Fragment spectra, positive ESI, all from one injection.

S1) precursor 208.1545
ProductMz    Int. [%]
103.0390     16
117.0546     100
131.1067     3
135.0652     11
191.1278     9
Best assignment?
Ion C9H22NO4+, likely [M+NH4]+ of C9H18O4; structure open. Much of the strong signal is not assigned to this ion. Retention time: 415 s.

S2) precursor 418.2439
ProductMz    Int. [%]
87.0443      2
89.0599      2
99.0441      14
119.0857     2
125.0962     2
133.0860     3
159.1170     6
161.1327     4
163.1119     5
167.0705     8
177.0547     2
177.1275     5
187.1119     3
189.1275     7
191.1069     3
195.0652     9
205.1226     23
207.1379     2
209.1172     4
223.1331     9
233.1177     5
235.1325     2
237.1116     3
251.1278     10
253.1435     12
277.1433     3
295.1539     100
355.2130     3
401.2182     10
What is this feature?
The ion is C20H36NO8+. Much of the strong signal is not assigned to this ion. Retention time: 415 s.

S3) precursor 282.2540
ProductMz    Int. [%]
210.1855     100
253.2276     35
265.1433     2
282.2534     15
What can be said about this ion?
Tentative formulas, best first: C16H32N3O+ (score 0.84, explains 79%). If C16H32N3O+: fragment formulas: 253.2276 C15H29N2O+, 210.1855 C13H24NO+. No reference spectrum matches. Retention time: 417 s.

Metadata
Source given for the study: environmental samples
MS platform: Q Exactive
Setting: coral reef, Moorea
Extract: solid-phase extraction (PPL)
Material: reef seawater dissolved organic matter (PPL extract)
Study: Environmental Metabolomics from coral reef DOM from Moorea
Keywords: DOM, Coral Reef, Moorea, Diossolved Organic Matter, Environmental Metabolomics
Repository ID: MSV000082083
